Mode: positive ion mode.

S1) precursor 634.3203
113.059	6% "C6H9O2+"
127.075	8% "C7H11O2+"
135.080	5% "C9H11O+"
143.070	100% "C7H11O3+"
173.095	15% "C12H13O+"
209.117	4% "C12H17O3+"
229.106	5% "C11H17O5+"
259.132	7% "C16H19O3+"
277.142	25% "C16H21O4+"
363.179	11% "C20H27O6+"
Call: Tentative composition C33H48NO11+. Estimated probability 0.51. tR 265 s.

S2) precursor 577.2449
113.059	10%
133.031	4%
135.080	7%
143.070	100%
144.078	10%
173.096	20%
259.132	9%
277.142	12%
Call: Ranked ion formulas (unconfirmed): C30H41O9S+ (score 0.52, explains 94%). Under C30H41O9S+: fragments: 277.142 C16H21O4+, 259.132 C16H19O3+, 173.096 C12H13O+, 143.070 C7H11O3+, 135.080 C9H11O+, 113.059 C6H9O2+. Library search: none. tR 267 s.

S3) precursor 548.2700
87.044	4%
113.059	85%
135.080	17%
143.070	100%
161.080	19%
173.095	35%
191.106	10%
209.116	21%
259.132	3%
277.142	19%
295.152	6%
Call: Small ions: 143.070 C7H11O3+, 135.080 C9H11O+, 113.059 C6H9O2+. Ranked ion formulas (unconfirmed): C25H42NO12+ (score 0.30, explains 93%). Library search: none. tR 268 s.

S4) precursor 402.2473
109.064	3%
113.059	100% "C6H9O2+"
121.101	22% "C9H13+"
139.111	5% "C9H15O+"
167.106	6% "C10H15O2+"
235.096	13%
Call: Tentative composition C20H36NO7+. Estimated probability 0.51. tR 273 s.

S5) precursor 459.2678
101.059	71% "C5H9O2+"
113.059	100% "C6H9O2+"
135.080	10% "C9H11O+"
143.070	17% "C7H11O3+"
173.096	3%
223.132	5% "C13H19O3+"
255.169	4% "C13H23N2O3+"
Call: C22H39N2O8+; most likely C22H38N2O8 as [M+H]+. No structure assigned. Likely class: Carboxylic acids and derivatives. Estimated probability 0.83. tR 277 s.

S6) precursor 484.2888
83.049	4% "C5H7O+"
89.060	20% "C4H9O2+"
113.059	26% "C6H9O2+"
127.075	100% "C7H11O2+"
133.086	11% "C6H13O3+"
134.060	35% "C8H8NO+"
178.086	36% "C10H12NO2+"
216.101	90% "C13H14NO2+"
234.112	5% "C13H16NO3+"
278.138	3%
334.201	4% "C19H28NO4+"
366.190	70% "C19H28NO6+"
Call: Tentative composition C25H42NO8+. Estimated probability 0.90. tR 280 s.

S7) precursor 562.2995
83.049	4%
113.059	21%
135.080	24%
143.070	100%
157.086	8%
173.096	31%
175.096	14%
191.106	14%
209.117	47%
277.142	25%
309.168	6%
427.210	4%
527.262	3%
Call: Ranked ion formulas (unconfirmed): C30H44NO9+ (score 0.82, explains 98%). Under C30H44NO9+: fragments: 309.168 C17H25O5+, 277.142 C16H21O4+, 209.117 C12H17O3+, 191.106 C12H15O2+, 175.096 C8H15O4+, 173.096 C12H13O+, 157.086 C8H13O3+, 143.070 C7H11O3+, 135.080 C9H11O+, 113.059 C6H9O2+, 83.049 C5H7O+. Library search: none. tR 282 s.

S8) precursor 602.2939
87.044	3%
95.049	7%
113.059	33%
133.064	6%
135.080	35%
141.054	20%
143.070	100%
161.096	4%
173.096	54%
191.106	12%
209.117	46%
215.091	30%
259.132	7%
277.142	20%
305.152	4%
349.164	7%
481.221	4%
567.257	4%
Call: Ranked ion formulas (unconfirmed): C32H44NO10+ (score 0.73, explains 100%). The first would be C32H40O10 as [M+NH4]+. Under C32H44NO10+: peaks explained: 567.257 C32H39O9+, 349.164 C19H25O6+, 277.142 C16H21O4+, 259.132 C16H19O3+, 215.091 C10H15O5+, 209.117 C12H17O3+, 191.106 C12H15O2+, 173.096 C12H13O+, 143.070 C7H11O3+, 141.054 C7H9O3+, 135.080 C9H11O+, 133.064 C9H9O+, 113.059 C6H9O2+, 95.049 C6H7O+. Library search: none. tR 283 s.

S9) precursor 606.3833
83.049	7% "C5H7O+"
97.064	7% "C6H9O+"
113.059	39% "C6H9O2+"
115.075	100% "C6H11O2+"
143.070	3%
229.143	15% "C12H21O4+"
247.153	4% "C12H23O5+"
Call: Tentative composition C30H56NO11+. Estimated probability 0.51. tR 283 s.

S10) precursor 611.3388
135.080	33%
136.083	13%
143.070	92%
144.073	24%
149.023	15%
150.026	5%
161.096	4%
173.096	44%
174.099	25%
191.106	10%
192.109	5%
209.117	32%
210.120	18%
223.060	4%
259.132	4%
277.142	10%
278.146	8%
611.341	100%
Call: Small ions: 143.070 C7H11O3+, 135.080 C9H11O+. Formula: undetermined. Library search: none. tR 283 s.

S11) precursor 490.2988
113.059	100% "C6H9O2+"
115.075	18% "C6H11O2+"
159.101	4%
167.070	11% "C9H11O3+"
385.185	7%
Call: Tentative composition C24H44NO9+. Estimated probability 0.61. tR 283 s.

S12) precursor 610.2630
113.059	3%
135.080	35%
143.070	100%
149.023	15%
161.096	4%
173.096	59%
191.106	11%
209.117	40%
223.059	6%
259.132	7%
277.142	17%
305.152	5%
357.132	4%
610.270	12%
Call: Ranked ion formulas (unconfirmed): C33H40NO10+ (score 0.50, explains 100%). Under C33H40NO10+: fragments: 305.152 C21H21O2+, 277.142 C16H21O4+, 259.132 C16H19O3+, 223.059 C11H11O5+, 209.117 C12H17O3+, 191.106 C12H15O2+, 173.096 C12H13O+, 161.096 C11H13O+, 149.023 C8H5O3+, 143.070 C7H11O3+, 135.080 C9H11O+. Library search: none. tR 284 s.

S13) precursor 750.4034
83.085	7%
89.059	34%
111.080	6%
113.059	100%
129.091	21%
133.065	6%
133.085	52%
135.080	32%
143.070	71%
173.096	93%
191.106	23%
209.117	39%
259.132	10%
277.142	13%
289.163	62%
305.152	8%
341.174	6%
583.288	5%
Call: Ranked ion formulas (unconfirmed): C39H60NO13+ (score 0.54, explains 98%). Under C39H60NO13+: fragments: 341.174 C21H25O4+, 305.152 C21H21O2+, 289.163 C14H25O6+, 277.142 C16H21O4+, 259.132 C16H19O3+, 209.117 C12H17O3+, 191.106 C12H15O2+, 173.096 C12H13O+, 143.070 C7H11O3+, 135.080 C9H11O+, 133.085 C6H13O3+, 133.065 C9H9O+, 129.091 C7H13O2+, 113.059 C6H9O2+, 111.080 C7H11O+, 89.059 C4H9O2+, 83.085 C6H11+. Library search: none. tR 293 s.

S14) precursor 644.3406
109.101	23% "C8H13+"
113.059	4%
135.080	30% "C9H11O+"
137.096	7% "C9H13O+"
143.070	100% "C7H11O3+"
155.106	16% "C9H15O2+"
173.095	39% "C12H13O+"
183.101	3%
191.106	13% "C12H15O2+"
209.116	56% "C12H17O3+"
259.132	3%
277.142	21% "C16H21O4+"
427.210	8% "C25H31O6+"
609.304	7%
Call: Tentative composition C33H51NNaO10+. Another ion of the same compound would help confirm this. Estimated probability 0.72. tR 296 s.

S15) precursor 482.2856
113.059	100% "C6H9O2+"
125.059	9% "C7H9O2+"
135.080	14% "C9H11O+"
143.070	27% "C7H11O3+"
173.096	4% "C12H13O+"
229.080	27%
335.195	4%
Call: Tentative composition C24H45KNO6+. Another ion of the same compound would help confirm this. Estimated probability 0.59. tR 297 s.

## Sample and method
Organism: Homo sapiens
Instrument: Q Exactive
Preparation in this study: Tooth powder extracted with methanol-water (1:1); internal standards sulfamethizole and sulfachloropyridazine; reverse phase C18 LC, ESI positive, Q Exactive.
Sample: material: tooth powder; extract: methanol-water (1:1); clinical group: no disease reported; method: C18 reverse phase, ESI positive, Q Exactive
Project: phase2 1000 teeth
Tags: Teeth, Stains
